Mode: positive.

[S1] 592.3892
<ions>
<pt mass="87.0440" rel_int="9" ann="C4H7O2+"/>
<pt mass="89.0596" rel_int="100" ann="C4H9O2+"/>
<pt mass="103.0388" rel_int="5" ann="C4H7O3+"/>
<pt mass="131.0702" rel_int="5" ann="C6H11O3+"/>
<pt mass="133.0858" rel_int="77" ann="C6H13O3+"/>
<pt mass="177.1119" rel_int="29" ann="C8H17O4+"/>
<pt mass="181.0491" rel_int="4"/>
<pt mass="221.1381" rel_int="6" ann="C10H21O5+"/>
<pt mass="547.3320" rel_int="19" ann="C24H51O13+"/>
<pt mass="592.3896" rel_int="21" ann="precursor"/>
</ions>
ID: Likely formula C26H54O13 ([M+NH4]+, ion C26H58NO13+). Likely class: Organooxygen compounds. RT 3.2 min.
Possible structures for C26H54O13 [M+NH4]+ (probability): 0.43 CCOCCOCCOCCOCCOCCOCCOCCOCCOCCOCCOCCOCCO; 0.05 OCCOCCOCCOCCOCCOCCCCOCCOCCOCCOCCOCCOCCO; 0.52 not listed

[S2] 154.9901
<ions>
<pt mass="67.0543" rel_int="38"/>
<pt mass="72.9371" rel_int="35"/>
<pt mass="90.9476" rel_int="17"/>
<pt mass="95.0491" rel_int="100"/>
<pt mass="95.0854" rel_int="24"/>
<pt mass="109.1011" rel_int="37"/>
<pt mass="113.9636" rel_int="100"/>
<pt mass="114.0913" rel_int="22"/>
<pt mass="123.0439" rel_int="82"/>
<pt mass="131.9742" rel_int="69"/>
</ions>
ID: Likely iron adduct ion: FeC4H7N2O+. A better scan would help confirm this. RT 3.2 min.

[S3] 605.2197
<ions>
<pt mass="89.0596" rel_int="8" ann="C4H9O2+"/>
<pt mass="103.0389" rel_int="4" ann="C4H7O3+"/>
<pt mass="133.0859" rel_int="5" ann="C6H13O3+"/>
<pt mass="185.0420" rel_int="4" ann="C6H10NaO5+"/>
<pt mass="189.0521" rel_int="9" ann="C9H10NaO3+"/>
<pt mass="427.1359" rel_int="3" ann="C21H24NaO8+"/>
<pt mass="442.1593" rel_int="8" ann="C22H27NaO8+•"/>
<pt mass="443.1668" rel_int="16" ann="C22H28NaO8+"/>
<pt mass="491.2898" rel_int="5"/>
<pt mass="605.2176" rel_int="100" ann="precursor"/>
</ions>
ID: [M+Na]+ of C28H38O13; a weak lead is Tortoside B (Manglieside E), COc1cc(C2OCC(Cc3cc(OC)c(OC4OC(CO)C(O)C(O)C4O)c(OC)c3)C2CO)cc(OC)c1O or something close to it. RT 3.3 min.
Possible structures for C28H38O13 [M+Na]+ (probability): 0.16 Tortoside B (Manglieside E), COc1cc(C2OCC(Cc3cc(OC)c(OC4OC(CO)C(O)C(O)C4O)c(OC)c3)C2CO)cc(OC)c1O; 0.13 5,5'-Dimethoxylariciresinol 4-O-glucoside, COc1cc(CC2COC(c3cc(OC)c(OC4OC(CO)C(O)C(O)C4O)c(OC)c3)C2CO)cc(OC)c1O; 0.05 COc1cc(C2CC(CO)C(Cc3cc(OC)c(OC4OC(CO)C(O)C(O)C4O)c(OC)c3)O2)cc(OC)c1O; 0.66 not listed

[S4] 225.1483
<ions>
<pt mass="99.0440" rel_int="55" ann="C5H7O2+"/>
<pt mass="111.0803" rel_int="44" ann="C7H11O+"/>
<pt mass="137.0960" rel_int="41" ann="C9H13O+"/>
<pt mass="147.0803" rel_int="60" ann="C10H11O+"/>
<pt mass="149.0959" rel_int="34" ann="C10H13O+"/>
<pt mass="161.0959" rel_int="94" ann="C11H13O+"/>
<pt mass="165.0908" rel_int="48" ann="C10H13O2+"/>
<pt mass="189.0909" rel_int="79"/>
<pt mass="207.1014" rel_int="51"/>
<pt mass="207.1377" rel_int="100" ann="C13H19O2+"/>
</ions>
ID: Likely formula C13H20O3 ([M+H]+, ion C13H21O3+). RT 3.2 min.

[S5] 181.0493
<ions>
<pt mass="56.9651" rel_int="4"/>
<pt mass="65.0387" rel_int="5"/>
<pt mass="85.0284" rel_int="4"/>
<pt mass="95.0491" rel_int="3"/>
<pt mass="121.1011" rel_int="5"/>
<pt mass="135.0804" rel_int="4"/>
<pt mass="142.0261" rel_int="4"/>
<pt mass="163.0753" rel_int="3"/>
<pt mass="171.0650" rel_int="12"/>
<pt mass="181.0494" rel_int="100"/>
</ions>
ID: Ion formula C9H9O4+; adduct and structure open. RT 3.1 min.

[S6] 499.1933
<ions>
<pt mass="123.0439" rel_int="2" ann="C7H7O2+"/>
<pt mass="167.0700" rel_int="3" ann="C9H11O3+"/>
<pt mass="181.0493" rel_int="20" ann="C9H9O4+"/>
<pt mass="199.0598" rel_int="2" ann="C9H11O5+"/>
<pt mass="322.2483" rel_int="2"/>
<pt mass="325.0920" rel_int="2" ann="C15H17O8+"/>
<pt mass="435.3324" rel_int="3"/>
<pt mass="453.3430" rel_int="8"/>
<pt mass="454.3456" rel_int="3"/>
<pt mass="499.1927" rel_int="100" ann="precursor"/>
</ions>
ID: Likely formula C25H32O9 ([M+Na]+, ion C25H32NaO9+). A better scan would help confirm this. RT 3.2 min.

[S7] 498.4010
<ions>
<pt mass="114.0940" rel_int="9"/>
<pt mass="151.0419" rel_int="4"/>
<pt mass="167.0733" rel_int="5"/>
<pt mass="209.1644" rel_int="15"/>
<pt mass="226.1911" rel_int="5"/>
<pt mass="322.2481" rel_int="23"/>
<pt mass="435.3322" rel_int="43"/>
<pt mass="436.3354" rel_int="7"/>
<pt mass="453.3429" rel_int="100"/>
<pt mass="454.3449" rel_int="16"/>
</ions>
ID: Neutral losses: C2H7N to 453.3429. No confident formula. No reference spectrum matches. RT 3.1 min.

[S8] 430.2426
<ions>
<pt mass="81.0698" rel_int="8" ann="C6H9+"/>
<pt mass="84.0807" rel_int="6" ann="C5H10N+ tetrahydropyridinium (piperidine type)"/>
<pt mass="102.0913" rel_int="6" ann="C5H12NO+"/>
<pt mass="115.0389" rel_int="10" ann="C5H7O3+"/>
<pt mass="123.1167" rel_int="25" ann="C9H15+"/>
<pt mass="159.0650" rel_int="21" ann="C7H11O4+"/>
<pt mass="216.1228" rel_int="100" ann="C10H18NO4+"/>
<pt mass="217.1263" rel_int="6"/>
<pt mass="242.1384" rel_int="4" ann="C12H20NO4+"/>
<pt mass="430.2432" rel_int="40" ann="precursor"/>
</ions>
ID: [M+H]+ of C21H35NO8, probably COC(=O)CCC(=O)OCCN1C(C)(C)CC(OC(=O)CCC(=O)OC)CC1(C)C. Likely class: Carboxylic acids and derivatives. RT 3.3 min.
Possible structures for C21H35NO8 [M+H]+ (probability): 0.78 COC(=O)CCC(=O)OCCN1C(C)(C)CC(OC(=O)CCC(=O)OC)CC1(C)C; 0.22 not listed

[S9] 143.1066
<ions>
<pt mass="55.0545" rel_int="32" ann="C4H7+"/>
<pt mass="71.0491" rel_int="23" ann="C4H7O+"/>
<pt mass="83.0491" rel_int="16" ann="C5H7O+"/>
<pt mass="83.0854" rel_int="26" ann="C6H11+"/>
<pt mass="97.1011" rel_int="45" ann="C7H13+"/>
<pt mass="98.0600" rel_int="21"/>
<pt mass="107.0854" rel_int="17" ann="C8H11+"/>
<pt mass="120.0234" rel_int="100"/>
<pt mass="125.0232" rel_int="33"/>
<pt mass="125.0959" rel_int="28" ann="C8H13O+"/>
</ions>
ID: Ion formula C8H15O2+; adduct and structure open. Possibly formed in the source. RT 3.0 min.

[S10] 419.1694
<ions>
<pt mass="167.0701" rel_int="52" ann="C9H11O3+"/>
<pt mass="192.0394" rel_int="11"/>
<pt mass="205.0857" rel_int="14" ann="C12H13O3+"/>
<pt mass="217.0856" rel_int="19" ann="C13H13O3+"/>
<pt mass="247.0964" rel_int="11" ann="C14H15O4+"/>
<pt mass="315.0859" rel_int="45" ann="C17H15O6+"/>
<pt mass="330.1093" rel_int="100" ann="C18H18O6+•"/>
<pt mass="331.1140" rel_int="15"/>
<pt mass="383.1482" rel_int="14" ann="C22H23O6+"/>
<pt mass="401.1599" rel_int="11" ann="C22H25O7+"/>
</ions>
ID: Likely syringaresinol, COc1cc(C2OCC3C(c4cc(OC)c(O)c(OC)c4)OCC23)cc(OC)c1O or a close isomer (C22H26O8, [M+H]+). RT 3.1 min.
Possible structures for C22H26O8 [M+H]+ (probability): 0.43 syringaresinol, COc1cc(C2OCC3C(c4cc(OC)c(O)c(OC)c4)OCC23)cc(OC)c1O; 0.57 not listed

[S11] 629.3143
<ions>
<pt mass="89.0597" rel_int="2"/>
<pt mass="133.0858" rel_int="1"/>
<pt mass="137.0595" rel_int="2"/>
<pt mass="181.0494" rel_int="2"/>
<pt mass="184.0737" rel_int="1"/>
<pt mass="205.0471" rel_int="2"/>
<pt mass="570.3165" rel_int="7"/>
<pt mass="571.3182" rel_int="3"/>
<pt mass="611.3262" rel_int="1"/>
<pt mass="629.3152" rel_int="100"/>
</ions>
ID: Ion formula C26H54KO14+; adduct and structure open. This ion alone may not settle the call. RT 3.3 min.

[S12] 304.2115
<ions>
<pt mass="69.0335" rel_int="4"/>
<pt mass="113.0596" rel_int="100" ann="C6H9O2+"/>
<pt mass="114.0629" rel_int="4"/>
<pt mass="125.0960" rel_int="5" ann="C8H13O+"/>
<pt mass="137.0596" rel_int="10" ann="C8H9O2+"/>
<pt mass="139.0388" rel_int="11" ann="C7H7O3+"/>
<pt mass="215.1276" rel_int="95" ann="C11H19O4+"/>
<pt mass="216.1309" rel_int="7"/>
<pt mass="257.1940" rel_int="4"/>
<pt mass="304.2122" rel_int="43" ann="precursor"/>
</ions>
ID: Likely formula C15H30NO5 ([M]+, ion C15H30NO5+). A better scan would help confirm this. RT 2.9 min.
Possible structures for C15H30NO5 [M]+ (probability): 0.13 C[N+](C)(CCO)CCOC(=O)CCCCCCCC(=O)O (in silico); 0.87 not listed

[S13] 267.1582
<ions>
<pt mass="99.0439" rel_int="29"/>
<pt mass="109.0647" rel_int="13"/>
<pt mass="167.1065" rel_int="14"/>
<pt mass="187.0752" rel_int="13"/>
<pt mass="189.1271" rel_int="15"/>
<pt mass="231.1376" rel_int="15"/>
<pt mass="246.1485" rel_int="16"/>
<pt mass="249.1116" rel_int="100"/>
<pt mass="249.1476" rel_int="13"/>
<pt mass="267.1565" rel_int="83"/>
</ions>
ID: Neutral losses: H2O to 249.1476, 2 H2O to 231.1376. Fragments with one fitting formula: 167.1065 C10H15O2+, 109.0647 C7H9O+, 99.0439 C5H7O2+. No confident formula. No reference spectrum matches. RT 3.1 min.

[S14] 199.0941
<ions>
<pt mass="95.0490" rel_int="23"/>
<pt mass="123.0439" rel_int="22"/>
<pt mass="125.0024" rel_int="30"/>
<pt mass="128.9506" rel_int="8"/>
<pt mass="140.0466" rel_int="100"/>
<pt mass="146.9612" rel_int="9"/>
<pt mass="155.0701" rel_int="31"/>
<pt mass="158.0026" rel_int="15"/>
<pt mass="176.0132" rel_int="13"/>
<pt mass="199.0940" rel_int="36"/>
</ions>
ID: Fragments with one fitting formula: 155.0701 C8H11O3+, 123.0439 C7H7O2+. No confident formula. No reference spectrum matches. RT 3.3 min.

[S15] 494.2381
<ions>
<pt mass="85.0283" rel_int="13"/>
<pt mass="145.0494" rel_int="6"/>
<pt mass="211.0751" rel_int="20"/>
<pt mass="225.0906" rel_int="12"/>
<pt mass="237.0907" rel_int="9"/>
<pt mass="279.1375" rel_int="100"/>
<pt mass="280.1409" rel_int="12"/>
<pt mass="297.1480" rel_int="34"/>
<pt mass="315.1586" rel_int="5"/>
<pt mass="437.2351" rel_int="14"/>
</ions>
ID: Likely formula C25H32O9 ([M+NH4]+, ion C25H36NO9+). Some main peaks are unassigned, so the spectrum may be mixed. RT 3.0 min.

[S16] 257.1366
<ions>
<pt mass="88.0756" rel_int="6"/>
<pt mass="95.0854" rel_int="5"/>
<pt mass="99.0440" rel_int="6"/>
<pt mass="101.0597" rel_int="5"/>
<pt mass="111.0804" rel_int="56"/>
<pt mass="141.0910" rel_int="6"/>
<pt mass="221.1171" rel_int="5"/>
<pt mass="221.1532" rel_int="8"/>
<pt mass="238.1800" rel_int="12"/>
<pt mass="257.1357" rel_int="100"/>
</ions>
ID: Fragments with one fitting formula: 141.0910 C8H13O2+, 111.0804 C7H11O+, 101.0597 C5H9O2+, 99.0440 C5H7O2+, 95.0854 C7H11+, 88.0756 C4H10NO+. No confident formula. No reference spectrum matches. RT 2.9 min.

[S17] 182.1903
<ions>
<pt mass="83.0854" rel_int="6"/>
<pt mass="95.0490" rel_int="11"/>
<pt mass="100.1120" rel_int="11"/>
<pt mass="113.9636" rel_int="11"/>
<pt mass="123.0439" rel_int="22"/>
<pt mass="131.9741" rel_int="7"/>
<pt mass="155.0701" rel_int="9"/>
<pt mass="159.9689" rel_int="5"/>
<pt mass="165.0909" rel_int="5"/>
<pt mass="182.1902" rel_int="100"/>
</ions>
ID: Best ion formula, uncertain: C12H24N+. RT 3.1 min.

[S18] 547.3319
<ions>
<pt mass="87.0440" rel_int="11" ann="C4H7O2+"/>
<pt mass="89.0596" rel_int="100" ann="C4H9O2+"/>
<pt mass="90.0629" rel_int="2"/>
<pt mass="99.0440" rel_int="6" ann="C5H7O2+"/>
<pt mass="107.0702" rel_int="2"/>
<pt mass="131.0702" rel_int="4"/>
<pt mass="133.0857" rel_int="59" ann="C6H13O3+"/>
<pt mass="177.1119" rel_int="16" ann="C8H17O4+"/>
<pt mass="221.1381" rel_int="2"/>
</ions>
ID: [M+H]+ of C24H50O13, probably dodecaethylene glycol, OCCOCCOCCOCCOCCOCCOCCOCCOCCOCCOCCOCCO. Likely class: Organooxygen compounds. RT 3.2 min.
Possible structures for C24H50O13 [M+H]+ (probability): 0.84 dodecaethylene glycol, OCCOCCOCCOCCOCCOCCOCCOCCOCCOCCOCCOCCO; 0.16 not listed

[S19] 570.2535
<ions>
<pt mass="187.0752" rel_int="3"/>
<pt mass="205.0469" rel_int="9"/>
<pt mass="219.1011" rel_int="8" ann="C13H15O3+"/>
<pt mass="233.1168" rel_int="4"/>
<pt mass="249.1117" rel_int="100" ann="C14H17O4+"/>
<pt mass="250.1151" rel_int="7"/>
<pt mass="251.1270" rel_int="3"/>
<pt mass="267.1224" rel_int="4" ann="C14H19O5+"/>
</ions>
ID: Likely formula C27H36O12 ([M+NH4]+, ion C27H40NO12+). Likely class: Lignan glycosides. RT 3.2 min.
Possible structures for C27H36O12 [M+NH4]+ (probability): 0.30 Lyoniside, COc1cc(C2c3c(cc(OC)c(O)c3OC)CC(CO)C2COC2OCC(O)C(O)C2O)cc(OC)c1O; 0.70 not listed

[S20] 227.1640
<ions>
<pt mass="71.0491" rel_int="22" ann="C4H7O+"/>
<pt mass="100.1120" rel_int="100"/>
<pt mass="109.1011" rel_int="23" ann="C8H13+"/>
<pt mass="123.0803" rel_int="54" ann="C8H11O+"/>
<pt mass="127.1116" rel_int="18" ann="C8H15O+"/>
<pt mass="133.1010" rel_int="20" ann="C10H13+"/>
<pt mass="151.1116" rel_int="29" ann="C10H15O+"/>
<pt mass="191.1428" rel_int="20" ann="C13H19O+"/>
<pt mass="209.1531" rel_int="32" ann="C13H21O2+"/>
<pt mass="209.1671" rel_int="16"/>
</ions>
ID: Likely formula C13H22O3 ([M+H]+, ion C13H23O3+). RT 2.9 min.
Possible structures for C13H22O3 [M+H]+ (probability): 0.16 6,6-dimethyl-2,5,10-undecanetrione, CC(=O)CCCC(C)(C)C(=O)CCC(C)=O; 0.84 not listed

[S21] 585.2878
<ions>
<pt mass="70.0290" rel_int="1"/>
<pt mass="89.0597" rel_int="1" ann="C4H9O2+"/>
<pt mass="151.0388" rel_int="2" ann="C8H7O3+"/>
<pt mass="181.0493" rel_int="2" ann="C9H9O4+"/>
<pt mass="184.0732" rel_int="1" ann="C9H12O4+•"/>
<pt mass="249.1116" rel_int="2" ann="C14H17O4+"/>
<pt mass="525.2881" rel_int="1"/>
<pt mass="526.2908" rel_int="4"/>
<pt mass="527.2917" rel_int="1"/>
<pt mass="585.2884" rel_int="100" ann="precursor"/>
</ions>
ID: Ion formula C24H50KO13+; adduct and structure open. Likely class: Organooxygen compounds. This ion alone may not settle the call. RT 3.2 min.

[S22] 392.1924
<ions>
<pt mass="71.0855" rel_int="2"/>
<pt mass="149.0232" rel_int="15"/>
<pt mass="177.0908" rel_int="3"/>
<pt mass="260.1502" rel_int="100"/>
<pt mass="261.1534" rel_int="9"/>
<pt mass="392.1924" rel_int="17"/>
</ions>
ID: Likely magnesium adduct ion: MgC16H33N2O5Cl+. RT 3.3 min.

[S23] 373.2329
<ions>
<pt mass="100.1120" rel_int="16" ann="C6H14N+"/>
<pt mass="128.0705" rel_int="12" ann="C6H10NO2+"/>
<pt mass="182.1538" rel_int="24" ann="C11H20NO+"/>
<pt mass="210.1487" rel_int="100" ann="C12H20NO2+"/>
<pt mass="211.1522" rel_int="7"/>
<pt mass="227.1751" rel_int="7" ann="C12H23N2O2+"/>
<pt mass="228.1592" rel_int="29" ann="C12H22NO3+"/>
<pt mass="337.2117" rel_int="28" ann="C18H29N2O4+"/>
<pt mass="355.2223" rel_int="28" ann="C18H31N2O5+"/>
<pt mass="373.2327" rel_int="13" ann="precursor"/>
</ions>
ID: [M+H]+ of C18H32N2O6, probably O=C(O)CCCCC(=O)NCCCCCCNC(=O)CCCCC(=O)O. RT 3.1 min.
Possible structures for C18H32N2O6 [M+H]+ (probability): 0.76 O=C(O)CCCCC(=O)NCCCCCCNC(=O)CCCCC(=O)O; 0.24 not listed

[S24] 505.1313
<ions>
<pt mass="73.0284" rel_int="5" ann="C3H5O2+"/>
<pt mass="89.0596" rel_int="12" ann="C4H9O2+"/>
<pt mass="99.0440" rel_int="42" ann="C5H7O2+"/>
<pt mass="100.0472" rel_int="2"/>
<pt mass="117.0545" rel_int="7" ann="C5H9O3+"/>
<pt mass="133.0858" rel_int="6" ann="C6H13O3+"/>
<pt mass="161.0807" rel_int="3" ann="C7H13O4+"/>
<pt mass="162.0285" rel_int="4" ann="C7H7NaO3+•"/>
<pt mass="365.0838" rel_int="3" ann="C15H18NaO9+"/>
<pt mass="505.1313" rel_int="100" ann="precursor"/>
</ions>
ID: [M+Na]+ of C22H26O12; a weak lead is 4-Hydroxy-2-methoxyphenol 1-O-(6-O-syringoyl)glucoside, COc1cc(O)ccc1OC1OC(COC(=O)c2cc(OC)c(O)c(OC)c2)C(O)C(O)C1O or something close to it. Likely class: Tannins. RT 3.2 min.
Possible structures for C22H26O12 [M+Na]+ (probability): 0.13 4-Hydroxy-2-methoxyphenol 1-O-(6-O-syringoyl)glucoside, COc1cc(O)ccc1OC1OC(COC(=O)c2cc(OC)c(O)c(OC)c2)C(O)C(O)C1O; 0.06 COc1cc(OC2OC(COC(=O)c3cc(OC)c(O)c(OC)c3)C(O)C(O)C2O)ccc1O; 0.81 not listed

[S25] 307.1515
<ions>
<pt mass="85.0283" rel_int="4" ann="C4H5O2+"/>
<pt mass="99.0440" rel_int="4" ann="C5H7O2+"/>
<pt mass="149.0581" rel_int="4" ann="C7H10NaO2+"/>
<pt mass="152.0565" rel_int="4"/>
<pt mass="181.0495" rel_int="12" ann="C9H9O4+"/>
<pt mass="249.1095" rel_int="5" ann="C12H18NaO4+"/>
<pt mass="289.1050" rel_int="4"/>
<pt mass="289.1404" rel_int="31" ann="C15H22NaO4+"/>
<pt mass="290.1437" rel_int="4"/>
<pt mass="307.1511" rel_int="100" ann="precursor"/>
</ions>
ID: Best ion formula, uncertain: C15H24NaO5+. RT 3.1 min.

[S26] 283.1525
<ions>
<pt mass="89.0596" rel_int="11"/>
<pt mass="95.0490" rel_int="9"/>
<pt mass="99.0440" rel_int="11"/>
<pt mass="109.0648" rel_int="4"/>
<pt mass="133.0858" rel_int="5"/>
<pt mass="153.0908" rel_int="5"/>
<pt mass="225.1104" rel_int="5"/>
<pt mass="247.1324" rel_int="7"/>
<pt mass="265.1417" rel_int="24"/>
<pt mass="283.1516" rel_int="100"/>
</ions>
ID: Neutral losses: H2O to 265.1417, 2 H2O to 247.1324. Fragments with one fitting formula: 133.0858 C6H13O3+, 109.0648 C7H9O+, 99.0440 C5H7O2+, 95.0490 C6H7O+, 89.0596 C4H9O2+. Possible markers: 133.0858 (polyethylene glycol unit), 89.0596 (polyethylene glycol unit). No confident formula. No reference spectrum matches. RT 2.9 min.

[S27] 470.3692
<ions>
<pt mass="100.1120" rel_int="16" ann="C6H14N+"/>
<pt mass="151.0388" rel_int="34" ann="C8H7O3+"/>
<pt mass="209.1646" rel_int="22" ann="C12H21N2O+"/>
<pt mass="210.1488" rel_int="23" ann="C12H20NO2+"/>
<pt mass="226.1913" rel_int="7" ann="C12H24N3O+"/>
<pt mass="246.1487" rel_int="9" ann="C15H20NO2+"/>
<pt mass="336.2271" rel_int="8"/>
<pt mass="435.3323" rel_int="25" ann="C24H43N4O3+"/>
<pt mass="453.3431" rel_int="100" ann="C24H45N4O4+"/>
<pt mass="454.3460" rel_int="19"/>
</ions>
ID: Tentatively O=C1CCCCC(=O)NCCCCCCNC(=O)CCCCC(=O)NCCCCCCN1 (C24H44N4O4, [M+NH4]+). Likely class: Lactams. RT 3.2 min.
Possible structures for C24H44N4O4 [M+NH4]+ (probability): 0.63 O=C1CCCCC(=O)NCCCCCCNC(=O)CCCCC(=O)NCCCCCCN1; 0.37 not listed

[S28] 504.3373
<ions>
<pt mass="87.0440" rel_int="7" ann="C4H7O2+"/>
<pt mass="89.0596" rel_int="100" ann="C4H9O2+"/>
<pt mass="131.0702" rel_int="4"/>
<pt mass="133.0858" rel_int="83" ann="C6H13O3+"/>
<pt mass="177.1119" rel_int="34" ann="C8H17O4+"/>
<pt mass="221.1382" rel_int="6" ann="C10H21O5+"/>
<pt mass="415.2533" rel_int="4"/>
<pt mass="459.2794" rel_int="37" ann="C20H43O11+"/>
<pt mass="460.2827" rel_int="5"/>
<pt mass="504.3375" rel_int="24" ann="precursor"/>
</ions>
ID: Tentatively CCOCCOCCOCCOCCOCCOCCOCCOCCOCCOCCO (C22H46O11, [M+NH4]+). Likely class: Organooxygen compounds. RT 3.0 min.
Possible structures for C22H46O11 [M+NH4]+ (probability): 0.64 CCOCCOCCOCCOCCOCCOCCOCCOCCOCCOCCO; 0.03 OCCOCCOCCOCCOCCCCOCCOCCOCCOCCOCCO; 0.33 not listed

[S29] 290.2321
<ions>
<pt mass="109.1011" rel_int="38" ann="C8H13+"/>
<pt mass="121.0647" rel_int="66" ann="C8H9O+"/>
<pt mass="127.1116" rel_int="51" ann="C8H15O+"/>
<pt mass="147.1167" rel_int="36" ann="C11H15+"/>
<pt mass="193.1223" rel_int="38"/>
<pt mass="209.1534" rel_int="42" ann="C13H21O2+"/>
<pt mass="217.1220" rel_int="100"/>
<pt mass="227.1637" rel_int="95" ann="C13H23O3+"/>
<pt mass="235.1323" rel_int="74"/>
<pt mass="253.1429" rel_int="38"/>
</ions>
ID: Likely formula C15H28O4 ([M+NH4]+, ion C15H32NO4+). RT 3.2 min.

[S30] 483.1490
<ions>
<pt mass="137.0596" rel_int="7" ann="C8H9O2+"/>
<pt mass="151.0388" rel_int="17" ann="C8H7O3+"/>
<pt mass="181.0493" rel_int="100" ann="C9H9O4+"/>
<pt mass="182.0526" rel_int="6"/>
<pt mass="184.0731" rel_int="3"/>
<pt mass="199.0594" rel_int="4"/>
<pt mass="231.0648" rel_int="11" ann="C13H11O4+"/>
<pt mass="246.1487" rel_int="6"/>
<pt mass="325.0909" rel_int="3"/>
<pt mass="443.1679" rel_int="4"/>
</ions>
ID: [M+H]+ of C22H26O12; a weak lead is COc1cc(OC2OC(COC(=O)c3cc(OC)c(O)c(OC)c3)C(O)C(O)C2O)ccc1O or something close to it. Likely class: Tannins. RT 3.2 min.
Possible structures for C22H26O12 [M+H]+ (probability): 0.16 COc1cc(OC2OC(COC(=O)c3cc(OC)c(O)c(OC)c3)C(O)C(O)C2O)ccc1O; 0.04 4-Hydroxy-2-methoxyphenol 1-O-(6-O-syringoyl)glucoside, COc1cc(O)ccc1OC1OC(COC(=O)c2cc(OC)c(O)c(OC)c2)C(O)C(O)C1O; 0.80 not listed

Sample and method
Source given for the study: built environment
Instrument: Q Exactive
Preparation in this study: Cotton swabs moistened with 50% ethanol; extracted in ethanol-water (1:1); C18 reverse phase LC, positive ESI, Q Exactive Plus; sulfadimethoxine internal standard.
This injection: material: vinyl surface swab; surface location: floor_addIfOfficeOrLab; setting: office building; extract: 50% ethanol; method: C18 positive ESI Q Exactive Plus
Title: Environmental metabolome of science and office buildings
